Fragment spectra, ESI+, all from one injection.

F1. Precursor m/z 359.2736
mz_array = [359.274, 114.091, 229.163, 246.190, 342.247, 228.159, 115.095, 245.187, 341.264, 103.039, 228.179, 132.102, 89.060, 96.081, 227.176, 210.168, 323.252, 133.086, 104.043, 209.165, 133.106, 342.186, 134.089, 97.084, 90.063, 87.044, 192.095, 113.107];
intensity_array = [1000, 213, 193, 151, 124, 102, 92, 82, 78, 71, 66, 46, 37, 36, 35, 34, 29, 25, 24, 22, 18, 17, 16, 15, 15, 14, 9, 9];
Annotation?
Tentative composition C18H36N3O4+. The selected precursor is its M+1 isotope peak. tR 205 s.

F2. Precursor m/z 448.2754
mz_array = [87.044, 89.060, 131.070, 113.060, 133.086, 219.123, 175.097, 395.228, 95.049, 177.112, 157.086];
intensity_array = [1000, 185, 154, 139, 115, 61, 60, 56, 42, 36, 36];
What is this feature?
Tentative composition C18H42NO11+. tR 229 s.
Peak assignments: m/z 395.228 C18H35O9+ (loss of 2 H2O + NH3); m/z 219.123 C10H19O5+; m/z 175.097 C8H15O4+; m/z 133.086 C6H13O3+; m/z 131.070 C6H11O3+; m/z 113.060 C6H9O2+; m/z 95.049 C6H7O+; m/z 89.060 C4H9O2+; m/z 87.044 C4H7O2+

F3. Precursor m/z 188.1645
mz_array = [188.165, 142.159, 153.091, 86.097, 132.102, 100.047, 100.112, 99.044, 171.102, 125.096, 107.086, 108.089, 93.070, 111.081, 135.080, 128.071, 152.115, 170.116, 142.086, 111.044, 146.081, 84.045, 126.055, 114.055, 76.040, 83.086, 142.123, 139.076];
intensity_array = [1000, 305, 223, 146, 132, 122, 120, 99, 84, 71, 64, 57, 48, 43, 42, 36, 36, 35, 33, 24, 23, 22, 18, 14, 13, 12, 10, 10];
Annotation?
C10H22NO2+; most likely C10H21NO2 as [M+H]+. No structure assigned. Class: Carboxylic acids and derivatives. tR 221 s.
Peak assignments: m/z 188.165 C10H22NO2+ precursor; m/z 142.159 C9H20N+ (loss of CH2O2); m/z 132.102 C6H14NO2+ (loss of C4H8); m/z 125.096 C8H13O+ (loss of C2H9NO); m/z 111.081 C7H11O+ (loss of C3H11NO); m/z 107.086 C8H11+ (loss of C2H11NO2); m/z 100.112 C6H14N+ (loss of C4H8O2); m/z 99.044 C5H7O2+ (loss of C5H15N); m/z 93.070 C7H9+ (loss of C3H13NO2); m/z 86.097 C5H12N+; m/z 84.045 C4H6NO+; m/z 83.086 C6H11+; m/z 76.040 C2H6NO2+
Ranked candidates for C10H21NO2 [M+H]+: 2-(dibutylamino)acetic acid, CCCCN(CCCC)CC(=O)O 36%; not listed 64%

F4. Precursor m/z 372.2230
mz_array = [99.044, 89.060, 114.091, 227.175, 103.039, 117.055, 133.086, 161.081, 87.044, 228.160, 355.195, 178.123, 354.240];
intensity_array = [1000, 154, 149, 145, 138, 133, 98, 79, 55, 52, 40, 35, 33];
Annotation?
Tentatively O=C(O)CCOCCOCCOCCOCCOCCOCCO or a related isomer (C15H30O9, [M+NH4]+). tR 233 s.
Peak assignments: m/z 228.160 C12H22NO3+; m/z 161.081 C7H13O4+; m/z 133.086 C6H13O3+; m/z 117.055 C5H9O3+; m/z 103.039 C4H7O3+; m/z 99.044 C5H7O2+; m/z 89.060 C4H9O2+; m/z 87.044 C4H7O2+
Ranked candidates for C15H30O9 [M+NH4]+: O=C(O)CCOCCOCCOCCOCCOCCOCCO 27%; not listed 73%

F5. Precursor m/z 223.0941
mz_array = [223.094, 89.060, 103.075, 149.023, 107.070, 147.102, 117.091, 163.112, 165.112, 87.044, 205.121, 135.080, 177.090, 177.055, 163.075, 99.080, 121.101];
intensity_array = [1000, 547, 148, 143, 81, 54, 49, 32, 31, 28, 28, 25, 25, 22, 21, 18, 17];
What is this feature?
Tentative composition C10H16NaO4+. tR 197 s.
Peak assignments: m/z 223.094 C10H16NaO4+ precursor; m/z 147.102 C7H15O3+ (loss of C3HNaO); m/z 135.080 C9H11O+ (loss of CH5NaO3); m/z 117.091 C6H13O2+; m/z 107.070 C4H11O3+; m/z 103.075 C5H11O2+; m/z 89.060 C4H9O2+; m/z 87.044 C4H7O2+

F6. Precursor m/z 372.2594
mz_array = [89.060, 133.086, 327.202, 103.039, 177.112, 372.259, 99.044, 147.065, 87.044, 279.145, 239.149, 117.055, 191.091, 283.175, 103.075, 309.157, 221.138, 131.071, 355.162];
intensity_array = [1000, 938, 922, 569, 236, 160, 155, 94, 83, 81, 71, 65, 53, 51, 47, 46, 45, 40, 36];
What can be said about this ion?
C16H38NO8+; most likely C16H34O8 as [M+NH4]+. No structure assigned. tR 207 s.
Peak assignments: m/z 372.259 C16H38NO8+ precursor; m/z 327.202 C14H31O8+ (loss of C2H7N); m/z 283.175 C12H27O7+ (loss of C4H11NO); m/z 239.149 C10H23O6+; m/z 191.091 C8H15O5+; m/z 177.112 C8H17O4+; m/z 147.065 C6H11O4+; m/z 133.086 C6H13O3+; m/z 131.071 C6H11O3+; m/z 117.055 C5H9O3+; m/z 103.075 C5H11O2+; m/z 103.039 C4H7O3+; m/z 99.044 C5H7O2+; m/z 89.060 C4H9O2+; m/z 87.044 C4H7O2+
Ranked candidates for C16H34O8 [M+NH4]+: CCOCCOCCOCCOCCOCCOCCOCCO 13%; not listed 87%

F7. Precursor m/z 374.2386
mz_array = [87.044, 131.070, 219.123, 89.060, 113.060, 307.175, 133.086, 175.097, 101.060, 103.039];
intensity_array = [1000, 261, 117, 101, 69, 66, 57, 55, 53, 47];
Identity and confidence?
Tentative composition C15H36NO9+. tR 219 s.
Peak assignments: m/z 307.175 C14H27O7+ (loss of CH9NO2); m/z 175.097 C8H15O4+; m/z 133.086 C6H13O3+; m/z 131.070 C6H11O3+; m/z 113.060 C6H9O2+; m/z 103.039 C4H7O3+; m/z 101.060 C5H9O2+; m/z 89.060 C4H9O2+; m/z 87.044 C4H7O2+
Ranked candidates for C15H32O9 [M+NH4]+: COC(O)COCCOCCOCCOCCOCCOCCO 41%; not listed 59%

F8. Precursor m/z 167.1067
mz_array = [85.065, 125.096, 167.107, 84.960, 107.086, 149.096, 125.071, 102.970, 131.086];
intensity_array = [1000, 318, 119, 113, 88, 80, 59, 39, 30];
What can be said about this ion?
C10H15O2+; most likely C10H14O2 as [M+H]+. No structure assigned. tR 203 s.
Peak assignments: m/z 167.107 C10H15O2+ precursor; m/z 149.096 C10H13O+ (loss of H2O); m/z 125.096 C8H13O+ (loss of C2H2O); m/z 107.086 C8H11+ (loss of C2H4O2); m/z 85.065 C5H9O+ (loss of C5H6O)

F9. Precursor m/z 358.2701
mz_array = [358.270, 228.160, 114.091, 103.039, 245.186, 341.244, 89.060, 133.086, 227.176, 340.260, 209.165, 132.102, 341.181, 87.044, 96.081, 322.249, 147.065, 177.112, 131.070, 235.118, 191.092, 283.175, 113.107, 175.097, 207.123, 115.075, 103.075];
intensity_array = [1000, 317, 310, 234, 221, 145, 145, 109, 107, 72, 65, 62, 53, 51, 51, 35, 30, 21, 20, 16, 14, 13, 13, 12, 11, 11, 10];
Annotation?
[M+H]+ of C18H35N3O4; best candidate, uncertain: 6-[6-(6-aminohexanoylamino)hexanoylamino]hexanoic acid, NCCCCCC(=O)NCCCCCC(=O)NCCCCCC(=O)O. tR 206 s.
Peak assignments: m/z 358.270 C18H36N3O4+ precursor; m/z 341.244 C18H33N2O4+ (loss of NH3); m/z 340.260 C18H34N3O3+ (loss of H2O); m/z 322.249 C18H32N3O2+ (loss of 2 H2O); m/z 245.186 C12H25N2O3+; m/z 228.160 C12H22NO3+; m/z 227.176 C12H23N2O2+; m/z 209.165 C12H21N2O+; m/z 147.065 C6H11O4+; m/z 132.102 C6H14NO2+; m/z 131.070 C6H11O3+; m/z 114.091 C6H12NO+; m/z 113.107 C6H13N2+; m/z 103.039 C4H7O3+; m/z 96.081 C6H10N+; m/z 87.044 C4H7O2+
Ranked candidates for C18H35N3O4 [M+H]+: 6-[6-(6-aminohexanoylamino)hexanoylamino]hexanoic acid, NCCCCCC(=O)NCCCCCC(=O)NCCCCCC(=O)O 65%; not listed 35%

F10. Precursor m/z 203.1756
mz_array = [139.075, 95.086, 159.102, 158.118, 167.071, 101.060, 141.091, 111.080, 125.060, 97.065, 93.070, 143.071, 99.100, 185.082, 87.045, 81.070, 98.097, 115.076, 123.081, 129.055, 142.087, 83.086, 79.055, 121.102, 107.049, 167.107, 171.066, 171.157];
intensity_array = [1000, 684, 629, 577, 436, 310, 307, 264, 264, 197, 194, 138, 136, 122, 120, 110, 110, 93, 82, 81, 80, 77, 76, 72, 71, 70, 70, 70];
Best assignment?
Precursor loses C2H7N to 158.118. Small ions: 158.118 C8H16NO2+, 101.060 C5H9O2+, 98.097 C6H12N+, 95.086 C7H11+, 87.045 C4H7O2+, 83.086 C6H11+. tR 188 s.

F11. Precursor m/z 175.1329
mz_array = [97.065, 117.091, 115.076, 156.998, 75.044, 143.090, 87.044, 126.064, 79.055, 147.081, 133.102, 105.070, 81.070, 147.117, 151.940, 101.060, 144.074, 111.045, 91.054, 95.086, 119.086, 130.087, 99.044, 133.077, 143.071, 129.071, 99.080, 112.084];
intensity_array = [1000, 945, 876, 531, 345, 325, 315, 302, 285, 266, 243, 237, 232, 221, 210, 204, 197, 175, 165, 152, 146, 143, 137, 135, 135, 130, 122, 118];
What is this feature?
C9H19O3+; most likely C9H18O3 as [M+H]+. No structure assigned. tR 215 s.
Peak assignments: m/z 117.091 C6H13O2+ (loss of C3H6O); m/z 115.076 C6H11O2+ (loss of C3H8O); m/z 105.070 C8H9+ (loss of CH10O3); m/z 101.060 C5H9O2+ (loss of C4H10O); m/z 99.080 C6H11O+ (loss of C3H8O2); m/z 97.065 C6H9O+ (loss of C3H10O2); m/z 95.086 C7H11+ (loss of C2H8O3); m/z 91.054 C7H7+ (loss of C2H12O3); m/z 87.044 C4H7O2+ (loss of C5H12O); m/z 81.070 C6H9+ (loss of C3H10O3); m/z 79.055 C6H7+ (loss of C3H12O3); m/z 75.044 C3H7O2+

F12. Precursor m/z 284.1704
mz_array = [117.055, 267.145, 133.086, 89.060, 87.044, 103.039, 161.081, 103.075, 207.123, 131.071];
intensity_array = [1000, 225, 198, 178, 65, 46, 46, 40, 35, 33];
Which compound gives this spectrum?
[M+NH4]+ of C11H22O7; best candidate, uncertain: COC(=O)COCCOCCOCCOCCO. Class: Carboxylic acids and derivatives. tR 213 s.
Peak assignments: m/z 267.145 C11H23O7+ (loss of NH3); m/z 133.086 C6H13O3+; m/z 117.055 C5H9O3+; m/z 103.075 C5H11O2+; m/z 103.039 C4H7O3+; m/z 89.060 C4H9O2+; m/z 87.044 C4H7O2+
Ranked candidates for C11H22O7 [M+NH4]+: COC(=O)COCCOCCOCCOCCO 69%; not listed 31%

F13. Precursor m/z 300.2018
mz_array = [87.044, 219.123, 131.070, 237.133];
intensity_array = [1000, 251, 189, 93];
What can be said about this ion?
[M+NH4]+ of C12H26O7; best candidate, uncertain: Hexaethylene glycol, OCCOCCOCCOCCOCCOCCO. tR 233 s.
Peak assignments: m/z 237.133 C10H21O6+ (loss of C2H9NO); m/z 219.123 C10H19O5+ (loss of C2H11NO2); m/z 131.070 C6H11O3+; m/z 87.044 C4H7O2+
Ranked candidates for C12H26O7 [M+NH4]+: Hexaethylene glycol, OCCOCCOCCOCCOCCOCCO 61%; not listed 39%

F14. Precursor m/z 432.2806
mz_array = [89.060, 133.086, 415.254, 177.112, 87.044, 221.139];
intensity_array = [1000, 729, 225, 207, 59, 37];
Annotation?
[M+NH4]+ of C18H38O10, probably Nonaethylene glycol, OCCOCCOCCOCCOCCOCCOCCOCCOCCO. Class: Organooxygen compounds. tR 233 s.
Peak assignments: m/z 415.254 C18H39O10+ (loss of NH3); m/z 177.112 C8H17O4+ (piece *CCOCCOCCOCCO); m/z 133.086 C6H13O3+ (piece *CCOCCOCCO); m/z 89.060 C4H9O2+ (piece *CCOCCO); m/z 87.044 C4H7O2+
Ranked candidates for C18H38O10 [M+NH4]+: Nonaethylene glycol, OCCOCCOCCOCCOCCOCCOCCOCCOCCO 88%; not listed 12%

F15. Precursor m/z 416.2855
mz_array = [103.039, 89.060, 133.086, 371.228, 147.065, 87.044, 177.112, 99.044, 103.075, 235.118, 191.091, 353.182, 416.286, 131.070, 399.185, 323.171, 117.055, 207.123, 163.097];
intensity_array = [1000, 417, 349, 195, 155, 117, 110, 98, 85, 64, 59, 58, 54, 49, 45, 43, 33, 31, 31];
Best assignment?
C18H42NO9+; most likely C18H38O9 as [M+NH4]+. No structure assigned. Class: Organooxygen compounds. tR 228 s.
Peak assignments: m/z 416.286 C18H42NO9+ precursor; m/z 371.228 C16H35O9+ (loss of C2H7N); m/z 191.091 C8H15O5+; m/z 177.112 C8H17O4+; m/z 147.065 C6H11O4+; m/z 133.086 C6H13O3+; m/z 131.070 C6H11O3+; m/z 103.075 C5H11O2+; m/z 103.039 C4H7O3+; m/z 99.044 C5H7O2+; m/z 89.060 C4H9O2+; m/z 87.044 C4H7O2+

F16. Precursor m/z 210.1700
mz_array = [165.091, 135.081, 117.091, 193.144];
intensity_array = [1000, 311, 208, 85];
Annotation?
C9H24NO4+; most likely C9H20O4 as [M+NH4]+. No structure assigned. Some main peaks are unassigned, so the spectrum may be mixed. tR 197 s.

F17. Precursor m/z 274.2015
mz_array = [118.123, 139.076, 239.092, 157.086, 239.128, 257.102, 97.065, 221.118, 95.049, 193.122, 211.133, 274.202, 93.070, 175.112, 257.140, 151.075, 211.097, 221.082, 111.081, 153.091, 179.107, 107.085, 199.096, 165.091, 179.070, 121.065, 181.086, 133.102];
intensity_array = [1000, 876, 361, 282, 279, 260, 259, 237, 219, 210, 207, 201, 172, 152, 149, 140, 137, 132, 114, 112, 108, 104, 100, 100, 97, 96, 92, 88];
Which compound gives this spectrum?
Tentative composition C14H28NO4+. tR 211 s.
Peak assignments: m/z 274.202 C14H28NO4+ precursor; m/z 211.133 C12H19O3+ (loss of C2H9NO); m/z 193.122 C12H17O2+ (loss of C2H11NO2); m/z 179.107 C11H15O2+ (loss of C3H13NO2); m/z 175.112 C12H15O+ (loss of C2H13NO3); m/z 157.086 C8H13O3+; m/z 139.076 C8H11O2+; m/z 133.102 C10H13+; m/z 121.065 C8H9O+; m/z 118.123 C6H16NO+; m/z 111.081 C7H11O+; m/z 107.085 C8H11+; m/z 97.065 C6H9O+; m/z 95.049 C6H7O+; m/z 93.070 C7H9+

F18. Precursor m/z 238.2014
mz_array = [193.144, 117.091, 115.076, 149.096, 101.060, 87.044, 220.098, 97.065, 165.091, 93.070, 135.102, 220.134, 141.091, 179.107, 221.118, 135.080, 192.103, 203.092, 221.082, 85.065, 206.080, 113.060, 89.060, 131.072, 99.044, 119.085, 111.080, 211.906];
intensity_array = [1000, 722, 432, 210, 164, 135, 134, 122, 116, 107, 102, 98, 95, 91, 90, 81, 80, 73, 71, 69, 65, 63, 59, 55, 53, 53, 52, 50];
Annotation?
C11H28NO4+; most likely C11H24O4 as [M+NH4]+. No structure assigned. A better scan would help confirm this. tR 227 s.
Peak assignments: m/z 193.144 C9H21O4+ (loss of C2H7N); m/z 135.102 C6H15O3+; m/z 119.085 C9H11+; m/z 117.091 C6H13O2+; m/z 115.076 C6H11O2+; m/z 113.060 C6H9O2+; m/z 111.080 C7H11O+; m/z 101.060 C5H9O2+; m/z 99.044 C5H7O2+; m/z 97.065 C6H9O+; m/z 93.070 C7H9+; m/z 89.060 C4H9O2+; m/z 87.044 C4H7O2+; m/z 85.065 C5H9O+

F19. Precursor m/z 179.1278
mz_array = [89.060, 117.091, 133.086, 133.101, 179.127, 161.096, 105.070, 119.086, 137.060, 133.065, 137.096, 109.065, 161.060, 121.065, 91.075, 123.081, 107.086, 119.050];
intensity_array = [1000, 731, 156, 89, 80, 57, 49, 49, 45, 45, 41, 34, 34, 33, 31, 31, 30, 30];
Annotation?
Tentatively 2-[2-(2-Ethoxyethoxy)ethoxy]ethanol, CCOCCOCCOCCO or a related isomer (C8H18O4, [M+H]+). Class: Organooxygen compounds. tR 187 s.
Peak assignments: m/z 179.127 C8H19O4+ precursor; m/z 133.086 C6H13O3+ (loss of C2H6O); m/z 117.091 C6H13O2+ (loss of C2H6O2); m/z 89.060 C4H9O2+ (loss of C4H10O2)
Ranked candidates for C8H18O4 [M+H]+: 2-[2-(2-Ethoxyethoxy)ethoxy]ethanol, CCOCCOCCOCCO 28%; not listed 72%

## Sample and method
Source given for the study: environmental samples
Instrument: Q Exactive
Study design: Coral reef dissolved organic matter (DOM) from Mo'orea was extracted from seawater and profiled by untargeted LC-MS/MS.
Setting: coral reef, Mo'orea
Method: Q Exactive LC-MS/MS, PPL extract
Material: seawater DOM (PPL extract)
Data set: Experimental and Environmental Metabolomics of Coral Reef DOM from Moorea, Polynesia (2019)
